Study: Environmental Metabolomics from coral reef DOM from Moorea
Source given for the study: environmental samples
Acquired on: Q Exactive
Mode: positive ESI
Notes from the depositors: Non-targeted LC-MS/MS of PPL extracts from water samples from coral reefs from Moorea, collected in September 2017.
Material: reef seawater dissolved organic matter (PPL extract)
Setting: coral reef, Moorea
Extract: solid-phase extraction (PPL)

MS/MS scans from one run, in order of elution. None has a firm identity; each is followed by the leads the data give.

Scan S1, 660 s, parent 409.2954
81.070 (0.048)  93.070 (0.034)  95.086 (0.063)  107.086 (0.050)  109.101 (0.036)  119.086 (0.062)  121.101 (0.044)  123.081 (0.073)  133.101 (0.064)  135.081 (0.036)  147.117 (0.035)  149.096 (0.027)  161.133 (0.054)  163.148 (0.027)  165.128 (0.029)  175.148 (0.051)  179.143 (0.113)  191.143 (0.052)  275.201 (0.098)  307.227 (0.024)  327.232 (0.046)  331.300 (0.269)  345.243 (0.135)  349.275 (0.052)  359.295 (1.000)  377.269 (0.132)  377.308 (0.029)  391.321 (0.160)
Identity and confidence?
C24H41O5+; most likely C24H40O5 as [M+H]+. No structure assigned.

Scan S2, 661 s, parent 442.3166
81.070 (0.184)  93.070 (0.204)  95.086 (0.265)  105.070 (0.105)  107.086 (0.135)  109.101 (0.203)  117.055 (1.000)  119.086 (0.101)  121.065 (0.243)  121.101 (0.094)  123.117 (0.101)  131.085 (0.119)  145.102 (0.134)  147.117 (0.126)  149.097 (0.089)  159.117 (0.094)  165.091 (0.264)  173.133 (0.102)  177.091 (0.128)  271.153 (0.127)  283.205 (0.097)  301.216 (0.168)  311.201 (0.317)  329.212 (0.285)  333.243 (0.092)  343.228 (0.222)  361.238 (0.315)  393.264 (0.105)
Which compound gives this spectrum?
Tentative composition C24H44NO6+.
Annotated peaks: 393.264 C23H37O5+ (loss of CH7NO); 361.238 C22H33O4+ (loss of C2H11NO2); 343.228 C22H31O3+ (loss of C2H13NO3); 333.243 C21H33O3+; 329.212 C21H29O3+; 311.201 C21H27O2+; 177.091 C11H13O2+; 173.133 C13H17+; 165.091 C10H13O2+; 159.117 C12H15+; 149.097 C10H13O+; 147.117 C11H15+; 145.102 C11H13+; 131.085 C10H11+; 123.117 C9H15+; 121.101 C9H13+; 121.065 C8H9O+; 119.086 C9H11+; 117.055 C5H9O3+; 109.101 C8H13+; 107.086 C8H11+; 105.070 C8H9+; 95.086 C7H11+; 93.070 C7H9+; 81.070 C6H9+

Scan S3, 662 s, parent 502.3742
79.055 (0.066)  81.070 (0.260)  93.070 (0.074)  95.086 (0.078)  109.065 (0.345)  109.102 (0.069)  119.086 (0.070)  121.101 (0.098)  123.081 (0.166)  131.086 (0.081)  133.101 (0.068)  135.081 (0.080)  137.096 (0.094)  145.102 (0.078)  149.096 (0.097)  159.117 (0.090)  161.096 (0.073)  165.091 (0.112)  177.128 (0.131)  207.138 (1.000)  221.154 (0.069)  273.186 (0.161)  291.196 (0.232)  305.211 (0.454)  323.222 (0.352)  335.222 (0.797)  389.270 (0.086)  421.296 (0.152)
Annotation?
C27H52NO7+; most likely C27H48O7 as [M+NH4]+. No structure assigned. This scan alone may not settle the call.
Annotated peaks: 421.296 C25H41O5+ (loss of C2H11NO2); 389.270 C24H37O4+; 273.186 C18H25O2+; 221.154 C14H21O2+; 207.138 C13H19O2+; 177.128 C12H17O+; 165.091 C10H13O2+; 161.096 C11H13O+; 159.117 C12H15+; 149.096 C10H13O+; 145.102 C11H13+; 137.096 C9H13O+; 135.081 C9H11O+; 133.101 C10H13+; 131.086 C10H11+; 123.081 C8H11O+; 121.101 C9H13+; 119.086 C9H11+; 109.102 C8H13+; 109.065 C7H9O+; 95.086 C7H11+; 93.070 C7H9+; 81.070 C6H9+; 79.055 C6H7+
